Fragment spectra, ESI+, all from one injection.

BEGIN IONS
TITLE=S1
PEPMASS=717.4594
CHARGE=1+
135.0804 27 C9H11O+
149.0961 17 C10H13O+
163.1481 11 C12H19+
187.0965 4 C9H15O4+
191.1431 100 C13H19O+ (*Cc1c(C)cc(C(C)(C)C)c(O)c1C)
END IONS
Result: [M+NH4]+ of C42H57N3O6, probably Antioxidant TH-1790, Cc1cc(C(C)(C)C)c(O)c(C)c1Cn1c(=O)n(Cc2c(C)cc(C(C)(C)C)c(O)c2C)c(=O)n(Cc2c(C)cc(C(C)(C)C)c(O)c2C)c1=O. Retention time: 30.4 min.
Ranked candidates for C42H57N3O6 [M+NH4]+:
- 0.82 Antioxidant TH-1790, Cc1cc(C(C)(C)C)c(O)c(C)c1Cn1c(=O)n(Cc2c(C)cc(C(C)(C)C)c(O)c2C)c(=O)n(Cc2c(C)cc(C(C)(C)C)c(O)c2C)c1=O
- 0.18 none of these

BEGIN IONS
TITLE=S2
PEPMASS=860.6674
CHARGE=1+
97.1009 8 C7H13+
111.1169 5 C8H15+
117.0909 15 C6H13O2+
131.0705 6 C6H11O3+
133.0860 100 C6H13O3+
175.0965 4
177.1122 28 C8H17O4+
221.1386 3
255.2321 4
END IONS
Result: [M+NH4]+ of C44H90O14; a weak lead is CCCCCCCCCCCCCCCCCCOCCOCCOCCOCCOCCOCCOCCOCCOCCOCCOCCOCCOCCO or something close to it. Likely class: Organooxygen compounds. Retention time: 30.7 min.
Ranked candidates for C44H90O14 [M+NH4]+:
- 0.54 CCCCCCCCCCCCCCCCCCOCCOCCOCCOCCOCCOCCOCCOCCOCCOCCOCCOCCOCCO
- 0.46 none of these

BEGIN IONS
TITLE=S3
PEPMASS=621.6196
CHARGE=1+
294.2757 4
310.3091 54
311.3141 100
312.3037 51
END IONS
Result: Ion formula probably C40H79N2O2+. The selected precursor is its M+2 isotope peak. Retention time: 30.4 min.

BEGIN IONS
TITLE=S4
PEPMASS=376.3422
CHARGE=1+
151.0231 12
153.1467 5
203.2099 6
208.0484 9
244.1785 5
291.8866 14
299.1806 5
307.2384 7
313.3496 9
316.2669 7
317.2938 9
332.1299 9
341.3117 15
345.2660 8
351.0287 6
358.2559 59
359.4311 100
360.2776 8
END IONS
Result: Ion formula probably C21H46NO4+. A better scan would help confirm this. Retention time: 30.8 min.

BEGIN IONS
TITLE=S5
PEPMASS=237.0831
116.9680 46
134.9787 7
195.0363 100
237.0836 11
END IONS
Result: Probably not a sample metabolite as such: calcium adduct ion, CaC8H21O3S+. Retention time: 30.6 min.

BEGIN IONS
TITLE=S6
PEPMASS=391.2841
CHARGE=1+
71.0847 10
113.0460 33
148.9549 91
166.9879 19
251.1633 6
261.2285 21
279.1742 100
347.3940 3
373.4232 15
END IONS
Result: Ion formula probably C24H39O4+. Some main peaks are unassigned, so the spectrum may be mixed. Retention time: 30.8 min.

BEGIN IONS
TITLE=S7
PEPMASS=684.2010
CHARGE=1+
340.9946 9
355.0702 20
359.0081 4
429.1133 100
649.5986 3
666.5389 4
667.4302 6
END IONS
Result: Likely siloxane background ion. A better scan would help confirm this. Retention time: 31.1 min.

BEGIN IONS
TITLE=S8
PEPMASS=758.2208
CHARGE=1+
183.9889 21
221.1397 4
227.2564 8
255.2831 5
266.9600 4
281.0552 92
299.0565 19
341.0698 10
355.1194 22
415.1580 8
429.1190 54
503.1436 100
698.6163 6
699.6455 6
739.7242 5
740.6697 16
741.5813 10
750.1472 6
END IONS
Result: Likely siloxane background ion. A better scan would help confirm this. Retention time: 31.2 min.

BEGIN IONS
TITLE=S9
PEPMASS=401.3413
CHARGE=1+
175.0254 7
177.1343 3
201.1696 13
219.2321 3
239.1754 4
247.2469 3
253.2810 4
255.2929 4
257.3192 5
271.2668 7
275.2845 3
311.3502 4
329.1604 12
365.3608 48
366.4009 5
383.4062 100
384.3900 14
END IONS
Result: Ion formula probably C27H45O2+. Some main peaks are unassigned, so the spectrum may be mixed. Retention time: 31.3 min.

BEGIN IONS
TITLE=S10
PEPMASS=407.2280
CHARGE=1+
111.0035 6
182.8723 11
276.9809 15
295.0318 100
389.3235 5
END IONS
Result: Composition C20H39O4S2+; not identified further. A better scan would help confirm this. Some main peaks are unassigned, so the spectrum may be mixed. Retention time: 30.8 min.

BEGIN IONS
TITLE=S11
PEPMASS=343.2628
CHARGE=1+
95.0854 4 C7H11+
109.1010 3 C8H13+
121.1012 2 C9H13+
123.1169 2 C9H15+
135.1171 2 C10H15+
159.1170 2 C12H15+
161.1325 3 C12H17+
173.1328 2 C13H17+
175.1478 2 C13H19+
201.1640 3 C15H21+
215.1800 2 C16H23+
221.1537 2 C14H21O2+
269.2271 4 C20H29+ (C3H6O2 lost)
286.2827 2
287.2858 2
293.2269 4 C22H29+ (CH6O2 lost)
311.2371 9 C22H31O+ (CH4O lost)
343.2634 100 C23H35O2+ precursor
END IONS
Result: Tentatively the lipid FA 22:6 methyl ester (C23H34O2, [M+H]+). Retention time: 30.9 min.

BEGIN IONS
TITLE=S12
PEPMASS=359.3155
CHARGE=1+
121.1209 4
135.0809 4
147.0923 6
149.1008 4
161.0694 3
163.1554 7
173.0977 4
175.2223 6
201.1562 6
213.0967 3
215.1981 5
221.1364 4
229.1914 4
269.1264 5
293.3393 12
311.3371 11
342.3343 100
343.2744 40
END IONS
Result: Composition C21H43O4+; not identified further. A better scan would help confirm this. Some main peaks are unassigned, so the spectrum may be mixed. Retention time: 30.8 min.

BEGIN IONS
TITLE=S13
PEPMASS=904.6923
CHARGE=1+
97.1009 12 C7H13+
111.1167 7 C8H15+
117.0909 16 C6H13O2+
131.0702 7 C6H11O3+
133.0859 100 C6H13O3+
177.1121 21 C8H17O4+
END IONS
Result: [M+NH4]+ of C46H94O15; a weak lead is CCCCCCCCCCCCCCCCCCOCCOCCOCCOCCOCCOCCOCCOCCOCCOCCOCCOCCOCCOCCO or something close to it. Retention time: 30.3 min.
Ranked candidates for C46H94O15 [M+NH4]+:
- 0.58 CCCCCCCCCCCCCCCCCCOCCOCCOCCOCCOCCOCCOCCOCCOCCOCCOCCOCCOCCOCCO
- 0.42 none of these

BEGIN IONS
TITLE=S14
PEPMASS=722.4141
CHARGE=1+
213.1880 4
532.3583 100 C38H46NO+
533.4229 28 C36H55NO2+•
637.5646 6
704.9733 4
705.7396 5
713.8900 4
END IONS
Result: [M+Na]+ of C42H57N3O6; best candidate, uncertain: Antioxidant TH-1790, Cc1cc(C(C)(C)C)c(O)c(C)c1Cn1c(=O)n(Cc2c(C)cc(C(C)(C)C)c(O)c2C)c(=O)n(Cc2c(C)cc(C(C)(C)C)c(O)c2C)c1=O. A better scan would help confirm this. Retention time: 30.5 min.
Ranked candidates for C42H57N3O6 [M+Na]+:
- 0.53 Antioxidant TH-1790, Cc1cc(C(C)(C)C)c(O)c(C)c1Cn1c(=O)n(Cc2c(C)cc(C(C)(C)C)c(O)c2C)c(=O)n(Cc2c(C)cc(C(C)(C)C)c(O)c2C)c1=O
- 0.03 CCc1cc(Cn2c(=O)n(Cc3cc(CC)c(O)c(C(C)(C)C)c3)c(=O)n(Cc3cc(CC)c(O)c(C(C)(C)C)c3)c2=O)cc(C(C)(C)C)c1O
- 0.03 CC(C)c1cc(Cn2c(=O)n(Cc3cc(C(C)C)c(O)c(C(C)C)c3)c(=O)n(Cc3cc(C(C)C)c(O)c(C(C)C)c3)c2=O)cc(C(C)C)c1O
- 0.41 none of these

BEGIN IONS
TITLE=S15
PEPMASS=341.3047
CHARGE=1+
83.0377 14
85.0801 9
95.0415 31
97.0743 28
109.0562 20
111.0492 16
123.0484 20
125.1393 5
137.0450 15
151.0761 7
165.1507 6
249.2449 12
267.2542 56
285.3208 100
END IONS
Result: Composition C21H41O3+; not identified further. A better scan would help confirm this. Retention time: 31.1 min.

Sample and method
Organism or sample type: Homo sapiens
Instrument: LTQ Orbitrap Velos
Treatment: icMERS-CoV infection
Time: 12 hours
Material: Calu-3 2B4 cells
Method: lipidomics, positive mode
Data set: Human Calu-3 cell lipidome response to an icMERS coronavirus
